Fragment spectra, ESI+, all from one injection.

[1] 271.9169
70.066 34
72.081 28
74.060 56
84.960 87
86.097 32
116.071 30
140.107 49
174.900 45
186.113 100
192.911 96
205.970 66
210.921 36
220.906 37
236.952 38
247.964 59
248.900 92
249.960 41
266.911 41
Likely inorganic or metal-containing ion. This scan alone may not settle the call. Estimated probability 0.74. Elutes at 57 s.

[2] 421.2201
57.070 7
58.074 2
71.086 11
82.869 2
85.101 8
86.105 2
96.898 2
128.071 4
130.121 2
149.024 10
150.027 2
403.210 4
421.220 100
Ion formula probably C21H34NaO7+. This scan alone may not settle the call. Estimated probability 0.71. Elutes at 58 s.
Peaks: m/z 57.070 C4H9+ | m/z 71.086 C5H11+ | m/z 85.101 C6H13+ | m/z 149.024 C8H5O3+ | m/z 403.210 C21H32NaO6+ loss of H2O | m/z 421.220 C21H34NaO7+ precursor

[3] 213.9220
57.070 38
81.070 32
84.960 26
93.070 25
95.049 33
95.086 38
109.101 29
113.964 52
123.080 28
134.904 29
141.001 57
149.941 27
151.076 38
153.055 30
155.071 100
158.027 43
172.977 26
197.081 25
No confident match or formula. Elutes at 59 s.

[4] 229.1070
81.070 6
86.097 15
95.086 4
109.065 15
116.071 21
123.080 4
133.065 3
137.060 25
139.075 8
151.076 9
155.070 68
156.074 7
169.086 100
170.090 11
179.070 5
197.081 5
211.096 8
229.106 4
Neutral losses: C2H4O2 to 169.086. By mass alone: 86.097 C5H12N+, 81.070 C6H9+. Elutes at 59 s.

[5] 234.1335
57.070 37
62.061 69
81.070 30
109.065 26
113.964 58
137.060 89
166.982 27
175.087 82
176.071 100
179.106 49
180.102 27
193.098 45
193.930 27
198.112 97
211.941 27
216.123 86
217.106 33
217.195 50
Ion C10H20NO5+, likely [M+H]+ of C10H19NO5; structure open. Estimated probability 0.92. Elutes at 60 s.
Peaks: m/z 57.070 C4H9+ | m/z 62.061 C2H8NO+ | m/z 81.070 C6H9+ | m/z 109.065 C7H9O+ | m/z 137.060 C8H9O2+ loss of C2H11NO3 | m/z 180.102 C10H14NO2+ loss of 3 H2O | m/z 198.112 C10H16NO3+ loss of 2 H2O | m/z 216.123 C10H18NO4+ loss of H2O | m/z 217.106 C10H17O5+ loss of NH3

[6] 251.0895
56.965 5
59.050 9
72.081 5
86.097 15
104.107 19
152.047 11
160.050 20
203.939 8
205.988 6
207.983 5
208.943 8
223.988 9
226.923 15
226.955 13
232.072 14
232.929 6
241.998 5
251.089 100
By mass alone: 104.107 C5H14NO+, 86.097 C5H12N+, 72.081 C4H10N+, 59.050 C3H7O+. Possible markers: 104.107 (choline), 86.097 (leucine or isoleucine immonium). Elutes at 61 s.

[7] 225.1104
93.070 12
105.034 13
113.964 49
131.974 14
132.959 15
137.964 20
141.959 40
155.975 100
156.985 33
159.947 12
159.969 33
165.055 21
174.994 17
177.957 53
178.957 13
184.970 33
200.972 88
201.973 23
Ion formula probably C10H18NaO4+. The call may need more than this one scan. Much of the strong signal is not assigned to this ion. Elutes at 62 s.

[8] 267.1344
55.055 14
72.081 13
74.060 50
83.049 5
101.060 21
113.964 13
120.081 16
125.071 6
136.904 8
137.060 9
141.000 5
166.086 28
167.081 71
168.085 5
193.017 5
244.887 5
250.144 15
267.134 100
[M+H]+ of C13H18N2O4; a weak lead is H-Thr-Phe-OH, CC(O)C(N)C(=O)NC(Cc1ccccc1)C(=O)O or something close to it. Estimated probability 0.63. Elutes at 63 s.
Peaks: m/z 55.055 C4H7+ | m/z 72.081 C4H10N+ | m/z 74.060 C3H8NO+ | m/z 83.049 C5H7O+ | m/z 101.060 C5H9O2+ | m/z 120.081 C8H10N+ | m/z 125.071 C6H9N2O+ | m/z 137.060 C8H9O2+ | m/z 166.086 C9H12NO2+ | m/z 167.081 C8H11N2O2+ | m/z 267.134 C13H19N2O4+ precursor
Chance of each structure for C13H18N2O4 [M+H]+: H-Thr-Phe-OH, CC(O)C(N)C(=O)NC(Cc1ccccc1)C(=O)O, p=63% | none of these, p=37%

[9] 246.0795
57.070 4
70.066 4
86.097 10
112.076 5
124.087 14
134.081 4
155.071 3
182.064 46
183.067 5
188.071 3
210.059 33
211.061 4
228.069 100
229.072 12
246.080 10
Ion formula probably C10H16NO4S+. Estimated probability 0.54. Elutes at 63 s.
Peaks: m/z 86.097 C5H12N+ | m/z 112.076 C6H10NO+ | m/z 134.081 C5H12NO3+ | m/z 182.064 C9H12NOS+ loss of CH2O2 + H2O | m/z 210.059 C10H12NO2S+ loss of 2 H2O | m/z 228.069 C10H14NO3S+ loss of H2O | m/z 246.080 C10H16NO4S+ precursor

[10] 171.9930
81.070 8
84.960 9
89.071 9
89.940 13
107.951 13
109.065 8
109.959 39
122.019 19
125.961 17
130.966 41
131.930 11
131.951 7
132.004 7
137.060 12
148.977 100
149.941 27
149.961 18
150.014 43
Likely inorganic or metal-containing ion. This scan alone may not settle the call. Estimated probability 0.78. Elutes at 63 s.

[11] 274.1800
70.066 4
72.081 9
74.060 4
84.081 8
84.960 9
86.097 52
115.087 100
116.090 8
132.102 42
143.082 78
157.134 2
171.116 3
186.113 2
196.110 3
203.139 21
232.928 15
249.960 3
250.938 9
By mass alone: 86.097 C5H12N+, 84.081 C5H10N+, 72.081 C4H10N+. Possible markers: 86.097 (leucine or isoleucine immonium). Elutes at 64 s.

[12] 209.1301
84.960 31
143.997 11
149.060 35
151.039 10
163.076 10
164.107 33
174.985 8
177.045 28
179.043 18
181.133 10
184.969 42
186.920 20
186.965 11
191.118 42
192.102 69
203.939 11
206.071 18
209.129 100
Unknown. Elutes at 64 s.

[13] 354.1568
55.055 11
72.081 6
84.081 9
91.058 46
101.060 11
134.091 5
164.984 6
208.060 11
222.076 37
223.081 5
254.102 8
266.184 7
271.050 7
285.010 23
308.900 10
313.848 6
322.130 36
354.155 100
Neutral losses: CH4O to 322.130. By mass alone: 84.081 C5H10N+, 72.081 C4H10N+, 55.055 C4H7+. Possible markers: 84.081 (lysine or pipecolate immonium). Elutes at 64 s.

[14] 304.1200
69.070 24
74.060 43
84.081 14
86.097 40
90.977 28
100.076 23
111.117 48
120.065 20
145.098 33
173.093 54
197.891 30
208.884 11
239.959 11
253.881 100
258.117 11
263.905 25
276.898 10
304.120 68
By mass alone: 120.065 C4H10NO3+, 111.117 C8H15+, 86.097 C5H12N+, 84.081 C5H10N+, 74.060 C3H8NO+, 69.070 C5H9+. Possible markers: 86.097 (leucine or isoleucine immonium). Elutes at 64 s.

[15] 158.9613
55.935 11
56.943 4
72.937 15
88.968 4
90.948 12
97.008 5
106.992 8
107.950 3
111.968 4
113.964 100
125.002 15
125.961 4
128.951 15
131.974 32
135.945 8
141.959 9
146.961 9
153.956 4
Likely inorganic or metal-containing ion. Estimated probability 0.80. Elutes at 65 s.

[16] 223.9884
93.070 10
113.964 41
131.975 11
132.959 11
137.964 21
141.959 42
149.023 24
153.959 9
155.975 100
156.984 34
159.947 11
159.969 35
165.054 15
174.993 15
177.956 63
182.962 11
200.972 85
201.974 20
Likely inorganic or metal-containing ion. Estimated probability 0.80. Elutes at 65 s.

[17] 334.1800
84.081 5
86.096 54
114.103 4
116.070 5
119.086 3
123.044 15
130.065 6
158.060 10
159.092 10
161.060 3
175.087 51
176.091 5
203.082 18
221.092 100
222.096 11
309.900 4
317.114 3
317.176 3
Ion formula probably C14H28N3O4S+. The call may need more than this one scan. Estimated probability 0.51. Elutes at 65 s.
Peaks: m/z 84.081 C5H10N+ | m/z 86.096 C5H12N+ | m/z 114.103 C5H12N3+ | m/z 116.070 C5H10NO2+ | m/z 123.044 C7H7O2+ | m/z 130.065 C9H8N+ | m/z 158.060 C10H8NO+ | m/z 159.092 C10H11N2+ | m/z 175.087 C10H11N2O+

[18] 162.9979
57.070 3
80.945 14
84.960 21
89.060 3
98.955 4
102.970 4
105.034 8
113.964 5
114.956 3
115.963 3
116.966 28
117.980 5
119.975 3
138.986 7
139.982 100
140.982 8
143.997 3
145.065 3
Likely inorganic or metal-containing ion. Estimated probability 0.80. Elutes at 66 s.

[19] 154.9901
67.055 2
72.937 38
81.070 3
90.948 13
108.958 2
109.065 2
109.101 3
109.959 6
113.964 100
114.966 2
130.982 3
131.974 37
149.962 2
Likely inorganic or metal-containing ion. Estimated probability 0.80. Elutes at 67 s.

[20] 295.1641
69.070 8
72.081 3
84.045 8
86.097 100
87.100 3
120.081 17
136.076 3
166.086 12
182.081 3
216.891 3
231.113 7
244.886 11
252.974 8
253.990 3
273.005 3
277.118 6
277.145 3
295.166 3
[M+H]+ of C15H22N2O4; a weak lead is H-Leu-Tyr-OH, CC(C)CC(N)C(=O)NC(Cc1ccc(O)cc1)C(=O)O or something close to it. Class: Carboxylic acids and derivatives. Estimated probability 0.53. Elutes at 69 s.
Peaks: m/z 69.070 C5H9+ | m/z 84.045 C4H6NO+ | m/z 86.097 C5H12N+ | m/z 120.081 C8H10N+ | m/z 166.086 C9H12NO2+ | m/z 231.113 C13H15N2O2+ loss of C2H8O2 | m/z 295.166 C15H23N2O4+ precursor
Chance of each structure for C15H22N2O4 [M+H]+: H-Leu-Tyr-OH, CC(C)CC(N)C(=O)NC(Cc1ccc(O)cc1)C(=O)O, p=53% | Ile-Tyr, CCC(C)C(N)C(=O)NC(Cc1ccc(O)cc1)C(=O)O, p=11% | none of these, p=36%

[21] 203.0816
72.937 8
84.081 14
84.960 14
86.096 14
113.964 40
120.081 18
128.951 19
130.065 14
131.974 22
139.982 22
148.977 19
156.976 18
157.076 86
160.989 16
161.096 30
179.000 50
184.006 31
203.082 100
Ion C11H11N2O2+, likely [M+H]+ of C11H10N2O2; structure open. Much of the strong signal is not assigned to this ion. Elutes at 70 s.

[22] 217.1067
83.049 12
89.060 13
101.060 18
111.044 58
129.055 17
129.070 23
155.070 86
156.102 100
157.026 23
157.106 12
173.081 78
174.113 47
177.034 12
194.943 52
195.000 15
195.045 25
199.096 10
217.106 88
Ion formula probably C9H14N4NaO+. This scan alone may not settle the call. Elutes at 70 s.

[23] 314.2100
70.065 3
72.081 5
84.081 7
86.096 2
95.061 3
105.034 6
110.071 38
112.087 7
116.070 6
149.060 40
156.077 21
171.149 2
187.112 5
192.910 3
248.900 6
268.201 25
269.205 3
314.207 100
Ion C15H28N3O4+, likely [M+H]+ of C15H27N3O4; structure open. Class: Carboxylic acids and derivatives. Estimated probability 0.71. Elutes at 71 s.
Peaks: m/z 70.065 C4H8N+ | m/z 72.081 C4H10N+ | m/z 84.081 C5H10N+ | m/z 86.096 C5H12N+ | m/z 95.061 C5H7N2+ | m/z 105.034 C7H5O+ | m/z 110.071 C5H8N3+ | m/z 112.087 C5H10N3+ | m/z 116.070 C5H10NO2+ | m/z 149.060 C9H9O2+ | m/z 156.077 C6H10N3O2+ | m/z 171.149 C9H19N2O+ | m/z 187.112 C13H15O+ | m/z 268.201 C14H26N3O2+ loss of CH2O2 | m/z 314.207 C15H28N3O4+ precursor

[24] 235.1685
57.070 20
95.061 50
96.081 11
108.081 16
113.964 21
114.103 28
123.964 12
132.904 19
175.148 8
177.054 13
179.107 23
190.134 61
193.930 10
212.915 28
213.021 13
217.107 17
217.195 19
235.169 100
Composition C15H23O2+; not identified further. This scan alone may not settle the call. Elutes at 71 s.

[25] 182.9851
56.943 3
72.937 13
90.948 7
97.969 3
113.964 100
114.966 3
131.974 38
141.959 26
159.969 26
Likely inorganic or metal-containing ion. Estimated probability 0.80. Elutes at 71 s.

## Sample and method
Source: Rattus norvegicus
Instrument: Q Exactive
Run details: material: feces
Title: ONR RatStudy
Accession: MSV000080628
